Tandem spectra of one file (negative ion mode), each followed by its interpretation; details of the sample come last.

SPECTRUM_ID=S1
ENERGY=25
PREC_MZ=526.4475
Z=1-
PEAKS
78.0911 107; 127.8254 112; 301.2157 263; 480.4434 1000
Ion formula C31H60NO5-; adduct and structure open. Observed at 7.4 min.

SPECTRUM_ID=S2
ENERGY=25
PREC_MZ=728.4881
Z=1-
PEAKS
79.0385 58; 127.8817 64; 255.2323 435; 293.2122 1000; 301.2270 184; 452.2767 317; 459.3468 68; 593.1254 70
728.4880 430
Ion C39H71NO9P-, likely [M-H]- of C39H72NO9P; structure open. Likely class: Glycerophospholipids. (p = 0.98). Observed at 7.4 min.
Peak formulas, by exact mass: 728.4880 precursor | 459.3468 C29H47O4- | 452.2767 C21H43NO7P- | 293.2122 C18H29O3- | 255.2323 C16H31O2-

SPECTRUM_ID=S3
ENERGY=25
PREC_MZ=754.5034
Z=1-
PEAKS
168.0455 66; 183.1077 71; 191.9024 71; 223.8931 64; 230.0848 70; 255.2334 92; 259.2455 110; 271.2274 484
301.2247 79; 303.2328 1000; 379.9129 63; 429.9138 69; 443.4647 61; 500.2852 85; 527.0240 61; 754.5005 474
Best ion formula, uncertain: C41H73NO9P-. (p = 0.76). Observed at 7.4 min.
Peak formulas, by exact mass: 754.5005 precursor | 303.2328 C20H31O2- | 271.2274 C16H31O3- | 255.2334 C16H31O2- | 168.0455 C11H6NO-

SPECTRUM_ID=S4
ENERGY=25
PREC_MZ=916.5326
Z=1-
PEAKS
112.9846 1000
Best ion formula, uncertain: C48H80NNaO12P-. Another ion of the same compound would help confirm this. (p = 0.79). Observed at 7.4 min.
Peak formulas, by exact mass: 112.9846 C2H2NaO4-

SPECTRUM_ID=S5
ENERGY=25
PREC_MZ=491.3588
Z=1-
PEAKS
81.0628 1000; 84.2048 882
Best ion formula, uncertain: C26H51O8-. This scan alone may not settle the call. Much of the strong signal is not assigned to this ion. Observed at 7.4 min.

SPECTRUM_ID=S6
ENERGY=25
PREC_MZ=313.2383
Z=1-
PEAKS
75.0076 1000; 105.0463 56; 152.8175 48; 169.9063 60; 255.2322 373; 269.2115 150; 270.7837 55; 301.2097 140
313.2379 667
Ion C18H33O4-, likely [M-H]- of C18H34O4; structure open. Observed at 7.4 min.

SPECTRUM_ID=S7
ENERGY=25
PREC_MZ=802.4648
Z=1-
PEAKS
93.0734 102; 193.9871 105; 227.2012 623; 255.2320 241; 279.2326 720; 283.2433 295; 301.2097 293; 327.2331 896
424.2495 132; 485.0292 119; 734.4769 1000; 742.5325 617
A weak lead: PE 36:6, C41H70NO8P, [M-H+HCOONa]-. Another ion of the same compound would help confirm this. (p = 0.52). Observed at 7.4 min.
Peak formulas, by exact mass: 734.4769 C41H69NO8P- (CHNaO2 lost) | 424.2495 C26H34NO4- | 327.2331 C22H31O2- | 283.2433 C21H31- | 279.2326 C18H31O2- | 255.2320 C16H31O2- | 227.2012 C14H27O2-

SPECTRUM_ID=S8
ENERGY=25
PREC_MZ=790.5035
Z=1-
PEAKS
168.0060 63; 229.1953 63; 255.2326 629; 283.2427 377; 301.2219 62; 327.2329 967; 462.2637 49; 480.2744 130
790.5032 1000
Ion C44H73NO9P-, likely [M-H]- of C44H74NO9P; structure open. (p = 0.85). Observed at 7.5 min.
Peak formulas, by exact mass: 790.5032 precursor | 480.2744 C29H38NO5- | 327.2329 C22H31O2- | 283.2427 C21H31- | 255.2326 C16H31O2- | 229.1953 C17H25- | 168.0060 C3H7NO5P-
Chance of each structure for C44H74NO9P [M-H]-: CCC=CCC=CCC=CCC=CCC=CCC=CCCC(=O)OC(COC(=O)CCCCCCCCCCCCCCC)COP(=O)(O)OCCNC=O (in silico) 0.09 | CCC=CCC=CCC=CCC=CCC=CCC=CCCC(=O)OCC(COP(=O)(O)OCCNC(=O)CCCCCCCCCCCCC)OC(=O)CC 0.03 | other 0.88

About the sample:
Source: Mus musculus
MS platform: Thermo Q Exactive Plus Orbitrap
Material: liver
Genotype: wild type
Method: negative mode, reversed phase C18
Time: 3 h NAC
Treatment: 24 h fasting then N-acetylcysteine
Sample: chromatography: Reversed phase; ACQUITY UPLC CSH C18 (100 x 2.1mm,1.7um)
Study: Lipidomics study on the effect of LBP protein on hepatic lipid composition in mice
